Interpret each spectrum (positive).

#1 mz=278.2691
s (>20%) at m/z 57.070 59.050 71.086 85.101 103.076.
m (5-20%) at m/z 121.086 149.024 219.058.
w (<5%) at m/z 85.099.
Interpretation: Tentatively 1-[2-(2-methoxyethoxy)ethoxy]decane, CCCCCCCCCCOCCOCCOC or a related isomer (C15H32O3, [M+NH4]+). Likely class: Organooxygen compounds. (p = 0.51). It comes off at 2.7 min. Collision energy 35.
Possible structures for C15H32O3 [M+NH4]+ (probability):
  1-[2-(2-methoxyethoxy)ethoxy]decane, CCCCCCCCCCOCCOCCOC, p=51%
  2-(1-decoxypropan-2-yloxy)ethanol, CCCCCCCCCCOCC(C)OCCO, p=4%
  not listed, p=45%
Peaks:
  57.070 = C4H9+
  59.050 = C3H7O+
  71.086 = C5H11+
  85.101 = C6H13+ loss of C9H23NO3
  103.076 = C5H11O2+ loss of C10H25NO
  121.086 = C5H13O3+ loss of C10H23N

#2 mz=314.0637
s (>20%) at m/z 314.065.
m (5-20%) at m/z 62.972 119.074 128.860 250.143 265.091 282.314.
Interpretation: Ion formula C11H17KNO7+; adduct and structure open. This ion alone may not settle the call. It comes off at 2.7 min. Collision energy 35.

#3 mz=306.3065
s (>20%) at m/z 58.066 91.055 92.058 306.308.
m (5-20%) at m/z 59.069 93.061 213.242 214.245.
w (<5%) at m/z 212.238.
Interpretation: No confident formula. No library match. It comes off at 2.7 min. Collision energy 35.

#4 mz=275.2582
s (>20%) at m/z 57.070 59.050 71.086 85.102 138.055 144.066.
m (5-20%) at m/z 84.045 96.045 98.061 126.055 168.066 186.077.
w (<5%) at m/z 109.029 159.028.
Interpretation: C16H35O3+; most likely C16H34O3 as [M+H]+. No structure assigned. (p = 0.72). It comes off at 2.7 min. Collision energy 35.
Possible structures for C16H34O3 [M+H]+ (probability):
  1-(1-decoxypropan-2-yloxy)propan-2-ol, CCCCCCCCCCOCC(C)OCC(C)O, p=34%
  2-(2-decoxypropoxy)propan-1-ol, CCCCCCCCCCOC(C)COC(C)CO, p=6%
  not listed, p=60%
Peaks:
  57.070 = C4H9+
  59.050 = C3H7O+
  71.086 = C5H11+
  85.102 = C6H13+ loss of C10H22O3

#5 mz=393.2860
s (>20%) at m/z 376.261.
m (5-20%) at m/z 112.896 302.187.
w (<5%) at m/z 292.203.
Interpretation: Tentatively CC(C)(C)C(=O)Nc1cc(NC(=O)C(C)(C)C)cc(NC(=O)C(C)(C)C)c1 or a related isomer (C21H33N3O3, [M+NH4]+). (p = 0.51). It comes off at 2.7 min. Collision energy 35.
Possible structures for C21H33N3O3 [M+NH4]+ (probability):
  CC(C)(C)C(=O)Nc1cc(NC(=O)C(C)(C)C)cc(NC(=O)C(C)(C)C)c1, p=36%
  not listed, p=64%
Peaks:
  292.203 = C16H26N3O2+ loss of C5H11NO
  376.261 = C21H34N3O3+ loss of NH3

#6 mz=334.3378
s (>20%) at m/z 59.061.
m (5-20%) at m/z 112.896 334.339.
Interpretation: Tentative composition C23H42N+. The selected precursor is its M+2 isotope peak. The spectrum may be mixed. It comes off at 2.7 min. Collision energy 35.

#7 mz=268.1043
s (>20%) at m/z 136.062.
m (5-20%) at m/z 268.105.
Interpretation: Likely Adenosine, Nc1ncnc2c1ncn2C1OC(CO)C(O)C1O (C10H13N5O4, [M+H]+). A better scan would help confirm this. (p = 0.73). It comes off at 2.7 min. Collision energy 35.
Possible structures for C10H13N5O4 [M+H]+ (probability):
  Adenosine, Nc1ncnc2c1ncn2C1OC(CO)C(O)C1O, p=73%
  not listed, p=27%
Peaks:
  136.062 = C5H6N5+ protonated adenine
  268.105 = C10H14N5O4+ precursor

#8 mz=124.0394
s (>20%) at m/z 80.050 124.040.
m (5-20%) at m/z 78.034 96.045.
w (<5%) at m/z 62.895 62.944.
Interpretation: [M+H]+ of C6H5NO2; best candidate, uncertain: nicotinic acid, O=C(O)c1cccnc1. (p = 0.51). It comes off at 2.7 min. Collision energy 35.
Possible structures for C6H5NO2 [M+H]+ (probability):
  nicotinic acid, O=C(O)c1cccnc1, p=51%
  Isonicotinic acid, O=C(O)c1ccncc1, p=16%
  not listed, p=33%
Peaks:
  78.034 = C5H4N+ loss of CH2O2
  80.050 = C5H6N+ loss of CO2
  96.045 = C5H6NO+ loss of CO
  124.040 = C6H6NO2+ precursor

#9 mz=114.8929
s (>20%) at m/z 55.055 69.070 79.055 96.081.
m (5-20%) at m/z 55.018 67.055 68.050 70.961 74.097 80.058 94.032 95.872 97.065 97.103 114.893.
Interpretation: No confident formula. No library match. The spectrum may be mixed. It comes off at 2.7 min. Collision energy 35.

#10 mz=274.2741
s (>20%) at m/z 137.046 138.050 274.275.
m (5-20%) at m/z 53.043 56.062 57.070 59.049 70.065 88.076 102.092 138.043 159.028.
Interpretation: Tentative composition C16H36NO2+. It comes off at 2.7 min. Collision energy 35.

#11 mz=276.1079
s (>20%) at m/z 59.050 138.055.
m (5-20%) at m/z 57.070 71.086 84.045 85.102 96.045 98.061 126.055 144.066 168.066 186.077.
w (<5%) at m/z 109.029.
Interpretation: Likely N-Acetylmuramic Acid, CC(=O)NC1C(O)OC(CO)C(O)C1OC(C)C(=O)O (C11H19NO8, [M+H-H2O]+). Likely class: Organooxygen compounds. (p = 0.80). It comes off at 2.7 min. Collision energy 35.
Possible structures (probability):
  N-Acetylmuramic Acid, CC(=O)NC1C(O)OC(CO)C(O)C1OC(C)C(=O)O as [M+H-H2O]+, p=87%
  CC(=O)NC1C2COC(O2)C(O)C1OC(C)C(=O)O as [M+H]+, p=3%
  not listed, p=10%
Peaks:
  57.070 = C4H9+
  59.050 = C3H7O+
  71.086 = C5H11+
  84.045 = C4H6NO+ loss of C7H12O6
  85.102 = C6H13+ loss of C5H5NO7
  96.045 = C5H6NO+ loss of C6H12O6
  98.061 = C5H8NO+ loss of C6H10O6
  109.029 = C6H5O2+ loss of C5H13NO5
  126.055 = C6H8NO2+ loss of C5H10O5
  138.055 = C7H8NO2+ loss of C4H10O5
  144.066 = C6H10NO3+ loss of C5H8O4
  168.066 = C8H10NO3+ loss of C3H8O4
  186.077 = C8H12NO4+ loss of C3H6O3

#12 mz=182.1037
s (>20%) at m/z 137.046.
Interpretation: Tentative composition C7H12N5O+. (p = 0.68). It comes off at 2.7 min. Collision energy 35.
Peaks:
  137.046 = C5H5N4O+ loss of C2H7N

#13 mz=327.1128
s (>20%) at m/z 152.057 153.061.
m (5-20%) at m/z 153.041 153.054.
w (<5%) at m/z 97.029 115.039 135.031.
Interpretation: Tentative composition C12H16N5O6+. The selected precursor is its M+1 isotope peak. (p = 0.70). It comes off at 2.7 min. Collision energy 35.

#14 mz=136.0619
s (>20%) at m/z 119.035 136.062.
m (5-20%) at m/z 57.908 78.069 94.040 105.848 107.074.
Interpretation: Precursor loses NH3 to 119.035. No confident formula. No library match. It comes off at 2.7 min. Collision energy 35.

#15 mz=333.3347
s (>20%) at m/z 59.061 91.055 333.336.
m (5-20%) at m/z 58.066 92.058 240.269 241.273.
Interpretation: Likely Benzyl-dimethyl-tetradecylammonium, CCCCCCCCCCCCCC[N+](C)(C)Cc1ccccc1 or a close isomer (C23H42N, [M]+). The selected precursor is its M+1 isotope peak. (p = 0.79). It comes off at 2.7 min. Collision energy 35.

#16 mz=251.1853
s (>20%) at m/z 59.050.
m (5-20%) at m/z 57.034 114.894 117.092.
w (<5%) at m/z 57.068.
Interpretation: Tentatively Tetrapropylene glycol, CC(O)COC(C)COC(C)COC(C)CO or a related isomer (C12H26O5, [M+H]+). Likely class: Organooxygen compounds. (p = 0.51). It comes off at 2.7 min. Collision energy 35.
Possible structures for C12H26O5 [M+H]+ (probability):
  Tetrapropylene glycol, CC(O)COC(C)COC(C)COC(C)CO, p=39%
  CC(O)COCC(C)OC(C)COCC(C)O, p=7%
  1-[2-[2-(2-hydroxypropoxy)propoxy]propoxy]propan-2-ol, CC(O)COCC(C)OCC(C)OCC(C)O, p=6%
  3-[3-[3-(3-hydroxypropoxy)propoxy]propoxy]propan-1-ol, OCCCOCCCOCCCOCCCO, p=4%
  not listed, p=44%
Peaks:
  57.034 = C3H5O+ loss of C9H22O4
  59.050 = C3H7O+ loss of C9H20O4
  117.092 = C6H13O2+ loss of C6H14O3

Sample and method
Organism: Vibrio cholerae
Mass spectrometer: Thermo Fusion Orbitrap
This injection: material: bacterial cells; strain: N16961 background; method: hilic pos
Study: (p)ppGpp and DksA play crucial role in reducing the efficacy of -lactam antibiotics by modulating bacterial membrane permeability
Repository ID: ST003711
